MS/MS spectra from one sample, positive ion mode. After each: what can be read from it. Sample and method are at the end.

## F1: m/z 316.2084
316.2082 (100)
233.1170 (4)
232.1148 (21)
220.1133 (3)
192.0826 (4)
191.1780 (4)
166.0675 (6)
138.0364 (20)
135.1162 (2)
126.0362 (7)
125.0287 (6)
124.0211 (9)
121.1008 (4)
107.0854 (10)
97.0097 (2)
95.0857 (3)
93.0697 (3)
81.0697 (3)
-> Ion formula probably C20H30NS+. Eluted at 14.7 min.
Peak assignments: 316.2082 precursor; 232.1148 C14H18NS+ loss of C6H12; 166.0675 C9H12NS+ loss of C11H18; 138.0364 C7H8NS+ loss of C13H22; 126.0362 C6H8NS+ loss of C14H22; 125.0287 C6H7NS+•; 124.0211 C6H6NS+ loss of C14H24; 107.0854 C8H11+; 97.0097 C5H5S+; 95.0857 C7H11+; 93.0697 C7H9+; 81.0697 C6H9+

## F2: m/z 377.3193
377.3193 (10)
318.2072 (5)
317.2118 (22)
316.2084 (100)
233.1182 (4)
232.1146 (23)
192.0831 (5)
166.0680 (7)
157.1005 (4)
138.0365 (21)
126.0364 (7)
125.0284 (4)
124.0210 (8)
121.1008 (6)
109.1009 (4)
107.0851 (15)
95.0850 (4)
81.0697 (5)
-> Ion formula probably C28H41+. This ion alone may not settle the call. Some main peaks are unassigned, so the spectrum may be mixed. Eluted at 14.7 min.

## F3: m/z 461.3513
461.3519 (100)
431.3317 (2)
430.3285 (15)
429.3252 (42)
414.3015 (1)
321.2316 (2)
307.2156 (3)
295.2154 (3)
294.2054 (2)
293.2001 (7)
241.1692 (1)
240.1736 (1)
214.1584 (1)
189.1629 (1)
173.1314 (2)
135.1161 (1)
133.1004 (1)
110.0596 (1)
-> Ion formula probably C31H45N2O+. Eluted at 14.7 min.
Peak assignments: 461.3519 precursor; 429.3252 C30H41N2+ loss of CH4O; 321.2316 C22H29N2+ loss of C9H16O; 307.2156 C21H27N2+ loss of C10H18O; 293.2001 C20H25N2+ loss of C11H20O; 173.1314 C13H17+

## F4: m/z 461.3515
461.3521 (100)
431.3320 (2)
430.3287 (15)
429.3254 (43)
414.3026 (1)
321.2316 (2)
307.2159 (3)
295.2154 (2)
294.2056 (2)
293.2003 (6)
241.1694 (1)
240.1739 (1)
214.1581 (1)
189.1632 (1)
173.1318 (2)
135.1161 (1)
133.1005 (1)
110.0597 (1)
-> Ion formula probably C31H45N2O+. Eluted at 14.7 min.
Peak assignments: 461.3521 precursor; 429.3254 C30H41N2+ loss of CH4O; 321.2316 C22H29N2+ loss of C9H16O; 307.2159 C21H27N2+ loss of C10H18O; 293.2003 C20H25N2+ loss of C11H20O; 173.1318 C13H17+

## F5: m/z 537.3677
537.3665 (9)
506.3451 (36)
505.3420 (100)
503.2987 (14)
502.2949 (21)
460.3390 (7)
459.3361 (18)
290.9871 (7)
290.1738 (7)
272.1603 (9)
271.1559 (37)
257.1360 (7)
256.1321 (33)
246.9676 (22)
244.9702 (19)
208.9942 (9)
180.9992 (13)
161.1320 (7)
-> C33H49N2O4+; most likely C33H48N2O4 as [M+H]+. No structure assigned. Eluted at 14.7 min.
Peak assignments: 537.3665 precursor; 505.3420 C32H45N2O3+ loss of CH4O; 459.3361 C31H43N2O+ loss of C2H6O3; 290.1738 C17H24NO3+; 271.1559 C17H21NO2+•; 256.1321 C16H18NO2+; 161.1320 C12H17+

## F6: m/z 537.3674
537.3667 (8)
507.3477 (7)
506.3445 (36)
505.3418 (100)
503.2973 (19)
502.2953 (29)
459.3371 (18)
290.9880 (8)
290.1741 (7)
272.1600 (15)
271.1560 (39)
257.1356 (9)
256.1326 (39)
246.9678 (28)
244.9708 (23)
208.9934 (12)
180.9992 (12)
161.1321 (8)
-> C33H49N2O4+; most likely C33H48N2O4 as [M+H]+. No structure assigned. Eluted at 14.7 min.
Peak assignments: 537.3667 precursor; 505.3418 C32H45N2O3+ loss of CH4O; 459.3371 C31H43N2O+ loss of C2H6O3; 290.1741 C17H24NO3+; 271.1560 C17H21NO2+•; 256.1326 C16H18NO2+; 161.1321 C12H17+

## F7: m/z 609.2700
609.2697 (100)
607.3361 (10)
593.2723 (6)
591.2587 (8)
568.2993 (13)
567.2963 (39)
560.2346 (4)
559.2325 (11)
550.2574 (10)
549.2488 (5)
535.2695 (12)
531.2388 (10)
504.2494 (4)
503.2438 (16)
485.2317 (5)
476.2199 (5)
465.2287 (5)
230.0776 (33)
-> Ion formula probably C35H37N4O6+. Eluted at 14.7 min.
Peak assignments: 609.2697 precursor; 591.2587 C35H35N4O5+ loss of H2O; 559.2325 C34H31N4O4+ loss of CH6O2; 549.2488 C33H33N4O4+ loss of C2H4O2; 535.2695 C33H35N4O3+ loss of C2H2O3; 531.2388 C33H31N4O3+ loss of C2H6O3; 230.0776 C8H12N3O5+

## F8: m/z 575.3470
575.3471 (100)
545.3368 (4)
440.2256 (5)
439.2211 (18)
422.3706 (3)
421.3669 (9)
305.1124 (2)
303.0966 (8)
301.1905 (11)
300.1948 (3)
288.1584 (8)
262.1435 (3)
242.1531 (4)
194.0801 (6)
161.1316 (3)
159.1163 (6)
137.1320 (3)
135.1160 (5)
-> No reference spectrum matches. Formula: undetermined. Mass differences fit CH2O to 545.3368. Low-mass fragments fit 159.1163 C12H15+, 137.1320 C10H17+. Eluted at 15.0 min.

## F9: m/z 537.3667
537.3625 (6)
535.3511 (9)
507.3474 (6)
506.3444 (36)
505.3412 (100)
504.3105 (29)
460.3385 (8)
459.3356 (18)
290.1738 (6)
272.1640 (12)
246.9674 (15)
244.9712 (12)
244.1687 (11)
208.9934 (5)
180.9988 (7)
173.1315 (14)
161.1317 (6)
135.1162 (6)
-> C33H49N2O4+; most likely C33H48N2O4 as [M+H]+. No structure assigned. Eluted at 15.0 min.
Peak assignments: 537.3625 precursor; 505.3412 C32H45N2O3+ loss of CH4O; 459.3356 C31H43N2O+ loss of C2H6O3; 272.1640 C17H22NO2+; 244.1687 C16H22NO+; 173.1315 C13H17+; 161.1317 C12H17+

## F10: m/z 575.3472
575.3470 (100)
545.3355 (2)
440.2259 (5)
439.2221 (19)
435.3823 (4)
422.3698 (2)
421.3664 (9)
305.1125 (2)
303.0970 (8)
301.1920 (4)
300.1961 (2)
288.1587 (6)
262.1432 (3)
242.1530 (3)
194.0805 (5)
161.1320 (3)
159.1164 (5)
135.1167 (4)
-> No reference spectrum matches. Formula: undetermined. Low-mass fragments fit 161.1320 C12H17+, 159.1164 C12H15+. Eluted at 15.0 min.

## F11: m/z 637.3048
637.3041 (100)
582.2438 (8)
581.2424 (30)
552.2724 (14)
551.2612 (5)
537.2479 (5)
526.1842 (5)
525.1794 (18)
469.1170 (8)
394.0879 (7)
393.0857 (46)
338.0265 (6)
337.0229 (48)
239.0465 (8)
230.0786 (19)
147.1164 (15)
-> Ion formula probably C33H51O8P2+. Eluted at 15.0 min.
Peak assignments: 637.3041 precursor; 581.2424 C29H43O8P2+ loss of C4H8; 525.1794 C25H35O8P2+ loss of C8H16; 469.1170 C21H27O8P2+ loss of C12H24; 393.0857 C15H23O8P2+; 337.0229 C11H15O8P2+; 239.0465 C11H12O4P+; 147.1164 C11H15+
Candidates for C33H50O8P2 [M+H]+, with the chance of each: 0.47 CC(C)(C)c1ccc(OP2(=O)OCC3(CO2)COP(=O)(Oc2ccc(C(C)(C)C)cc2C(C)(C)C)OC3)c(C(C)(C)C)c1; 0.53 none of these

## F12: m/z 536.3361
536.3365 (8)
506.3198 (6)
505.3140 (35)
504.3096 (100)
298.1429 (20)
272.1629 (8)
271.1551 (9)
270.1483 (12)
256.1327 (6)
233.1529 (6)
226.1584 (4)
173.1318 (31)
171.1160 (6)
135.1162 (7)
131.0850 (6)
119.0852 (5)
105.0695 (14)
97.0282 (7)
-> C33H46NO5+; most likely C33H45NO5 as [M+H]+. No structure assigned. Eluted at 15.0 min.
Peak assignments: 536.3365 precursor; 504.3096 C32H42NO4+ loss of CH4O; 298.1429 C18H20NO3+; 270.1483 C17H20NO2+; 256.1327 C16H18NO2+; 233.1529 C15H21O2+; 226.1584 C16H20N+; 173.1318 C13H17+; 171.1160 C13H15+; 131.0850 C10H11+; 119.0852 C9H11+; 105.0695 C8H9+; 97.0282 C5H5O2+

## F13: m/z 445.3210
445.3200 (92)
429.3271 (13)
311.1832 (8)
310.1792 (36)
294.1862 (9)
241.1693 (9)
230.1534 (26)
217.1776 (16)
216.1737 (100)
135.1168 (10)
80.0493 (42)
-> Ion formula probably C30H41N2O+. Eluted at 15.0 min.
Peak assignments: 445.3200 precursor; 294.1862 C20H24NO+ loss of C10H17N; 241.1693 C16H21N2+; 230.1534 C15H20NO+; 216.1737 C15H22N+; 80.0493 C5H6N+

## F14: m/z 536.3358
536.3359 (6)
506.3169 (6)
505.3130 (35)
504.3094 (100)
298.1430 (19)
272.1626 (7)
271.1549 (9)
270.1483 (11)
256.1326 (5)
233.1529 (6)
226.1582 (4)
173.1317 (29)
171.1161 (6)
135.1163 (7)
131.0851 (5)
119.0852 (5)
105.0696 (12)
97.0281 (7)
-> C33H46NO5+; most likely C33H45NO5 as [M+H]+. No structure assigned. Eluted at 15.1 min.
Peak assignments: 536.3359 precursor; 504.3094 C32H42NO4+ loss of CH4O; 298.1430 C18H20NO3+; 271.1549 C14H23O5+; 270.1483 C17H20NO2+; 256.1326 C16H18NO2+; 233.1529 C15H21O2+; 226.1582 C16H20N+; 173.1317 C13H17+; 171.1161 C13H15+; 131.0851 C10H11+; 119.0852 C9H11+; 105.0696 C8H9+; 97.0281 C5H5O2+

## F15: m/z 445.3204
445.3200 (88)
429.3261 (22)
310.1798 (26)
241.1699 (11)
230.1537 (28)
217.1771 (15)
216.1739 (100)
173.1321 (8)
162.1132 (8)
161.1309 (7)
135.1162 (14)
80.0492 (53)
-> Ion formula probably C30H41N2O+. Eluted at 15.1 min.
Peak assignments: 445.3200 precursor; 241.1699 C16H21N2+; 230.1537 C15H20NO+; 216.1739 C15H22N+; 173.1321 C13H17+; 80.0492 C5H6N+

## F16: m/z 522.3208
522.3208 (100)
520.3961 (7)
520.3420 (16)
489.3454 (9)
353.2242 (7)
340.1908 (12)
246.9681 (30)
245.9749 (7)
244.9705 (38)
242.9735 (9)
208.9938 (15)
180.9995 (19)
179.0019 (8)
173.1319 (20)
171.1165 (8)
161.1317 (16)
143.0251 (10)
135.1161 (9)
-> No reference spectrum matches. Formula: undetermined. Low-mass fragments fit 173.1319 C13H17+, 171.1165 C13H15+. Eluted at 15.1 min.

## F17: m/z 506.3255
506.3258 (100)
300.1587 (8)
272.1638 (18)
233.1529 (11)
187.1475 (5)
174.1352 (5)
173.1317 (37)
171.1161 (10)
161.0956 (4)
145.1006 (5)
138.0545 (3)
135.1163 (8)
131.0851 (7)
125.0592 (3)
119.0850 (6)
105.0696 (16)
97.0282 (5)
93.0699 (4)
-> C32H44NO4+; most likely C32H43NO4 as [M+H]+. No structure assigned. Eluted at 15.1 min.
Peak assignments: 506.3258 precursor; 300.1587 C18H22NO3+; 272.1638 C17H22NO2+; 233.1529 C15H21O2+; 187.1475 C14H19+; 173.1317 C13H17+; 171.1161 C13H15+; 161.0956 C11H13O+; 145.1006 C11H13+; 138.0545 C7H8NO2+; 131.0851 C10H11+; 125.0592 C7H9O2+; 119.0850 C9H11+; 105.0696 C8H9+; 97.0282 C5H5O2+; 93.0699 C7H9+

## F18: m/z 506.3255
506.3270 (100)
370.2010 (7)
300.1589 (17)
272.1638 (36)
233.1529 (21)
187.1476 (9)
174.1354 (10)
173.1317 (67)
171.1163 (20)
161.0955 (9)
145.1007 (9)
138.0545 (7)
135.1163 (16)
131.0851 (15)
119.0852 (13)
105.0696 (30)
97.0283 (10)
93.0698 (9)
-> C32H44NO4+; most likely C32H43NO4 as [M+H]+. No structure assigned. Eluted at 15.2 min.
Peak assignments: 506.3270 precursor; 370.2010 C22H28NO4+ loss of C10H16; 300.1589 C18H22NO3+; 272.1638 C17H22NO2+; 233.1529 C15H21O2+; 187.1476 C14H19+; 173.1317 C13H17+; 171.1163 C13H15+; 161.0955 C11H13O+; 145.1007 C11H13+; 138.0545 C7H8NO2+; 131.0851 C10H11+; 119.0852 C9H11+; 105.0696 C8H9+; 97.0283 C5H5O2+; 93.0698 C7H9+

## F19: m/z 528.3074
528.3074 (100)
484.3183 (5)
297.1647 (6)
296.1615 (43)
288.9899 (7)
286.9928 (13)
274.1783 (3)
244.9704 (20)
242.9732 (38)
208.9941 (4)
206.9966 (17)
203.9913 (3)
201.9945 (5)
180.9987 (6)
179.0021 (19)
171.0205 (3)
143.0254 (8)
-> Ion formula probably C32H43NNaO4+. This ion alone may not settle the call. Eluted at 15.2 min.

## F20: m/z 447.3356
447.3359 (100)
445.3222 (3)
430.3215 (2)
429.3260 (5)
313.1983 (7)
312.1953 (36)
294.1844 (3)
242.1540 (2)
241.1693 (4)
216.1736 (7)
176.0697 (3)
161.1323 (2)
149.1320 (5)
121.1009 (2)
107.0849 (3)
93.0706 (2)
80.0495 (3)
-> Ion formula probably C30H43N2O+. This scan alone may not settle the call. Eluted at 15.2 min.

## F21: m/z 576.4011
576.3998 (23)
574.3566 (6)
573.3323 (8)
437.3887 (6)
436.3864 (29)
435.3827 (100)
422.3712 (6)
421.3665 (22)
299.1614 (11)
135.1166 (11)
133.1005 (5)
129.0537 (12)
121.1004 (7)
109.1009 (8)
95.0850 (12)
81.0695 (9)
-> Ion formula probably C30H59NO7P+. Eluted at 15.2 min.
Peak assignments: 576.3998 precursor; 435.3827 C28H51O3+ loss of C2H8NO4P; 421.3665 C27H49O3+ loss of C3H10NO4P; 299.1614 C12H28O6P+; 133.1005 C10H13+; 129.0537 C6H9O3+; 109.1009 C8H13+; 95.0850 C7H11+; 81.0695 C6H9+

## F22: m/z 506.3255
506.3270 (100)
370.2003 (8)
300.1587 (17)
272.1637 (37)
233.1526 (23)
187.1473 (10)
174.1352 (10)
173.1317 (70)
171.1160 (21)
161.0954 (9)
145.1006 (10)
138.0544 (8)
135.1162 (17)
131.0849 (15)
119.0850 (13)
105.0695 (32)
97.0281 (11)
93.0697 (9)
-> C32H44NO4+; most likely C32H43NO4 as [M+H]+. No structure assigned. Eluted at 15.2 min.
Peak assignments: 506.3270 precursor; 370.2003 C22H28NO4+ loss of C10H16; 300.1587 C18H22NO3+; 272.1637 C17H22NO2+; 233.1526 C15H21O2+; 187.1473 C14H19+; 173.1317 C13H17+; 171.1160 C13H15+; 161.0954 C11H13O+; 145.1006 C11H13+; 138.0544 C7H8NO2+; 131.0849 C10H11+; 119.0850 C9H11+; 105.0695 C8H9+; 97.0281 C5H5O2+; 93.0697 C7H9+

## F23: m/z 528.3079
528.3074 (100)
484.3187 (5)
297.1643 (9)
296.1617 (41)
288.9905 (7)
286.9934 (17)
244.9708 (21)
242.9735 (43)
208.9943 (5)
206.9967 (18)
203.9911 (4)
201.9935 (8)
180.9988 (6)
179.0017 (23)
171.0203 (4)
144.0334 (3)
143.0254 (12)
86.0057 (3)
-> Ion formula probably C32H43NNaO4+. This ion alone may not settle the call. Eluted at 15.2 min.

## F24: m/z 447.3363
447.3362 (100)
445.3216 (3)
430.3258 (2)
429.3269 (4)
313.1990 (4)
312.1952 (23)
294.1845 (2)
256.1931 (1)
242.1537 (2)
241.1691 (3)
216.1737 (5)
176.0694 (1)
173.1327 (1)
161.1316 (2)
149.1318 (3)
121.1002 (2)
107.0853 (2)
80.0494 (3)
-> Ion formula probably C30H43N2O+. This scan alone may not settle the call. Eluted at 15.2 min.

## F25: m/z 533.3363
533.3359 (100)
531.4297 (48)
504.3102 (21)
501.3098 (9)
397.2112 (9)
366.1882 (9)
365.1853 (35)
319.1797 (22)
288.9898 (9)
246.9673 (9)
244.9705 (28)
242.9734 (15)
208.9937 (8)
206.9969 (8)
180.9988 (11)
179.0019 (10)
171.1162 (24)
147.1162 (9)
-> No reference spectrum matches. Formula: undetermined. Mass differences fit CH4O to 501.3098. Low-mass fragments fit 171.1162 C13H15+, 147.1162 C11H15+. Eluted at 15.2 min.

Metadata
Organism or sample type: Dysidea (sponge)
Preparation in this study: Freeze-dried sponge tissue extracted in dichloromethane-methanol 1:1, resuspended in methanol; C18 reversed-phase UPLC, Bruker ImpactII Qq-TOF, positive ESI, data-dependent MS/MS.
Extract: dichloromethane-methanol (1:1)
Material: frozen sponge tissue
Method: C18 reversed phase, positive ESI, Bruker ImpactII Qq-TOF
Setting: Solomon Islands
Study: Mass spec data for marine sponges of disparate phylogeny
Tags: Marine sponge, Natural products
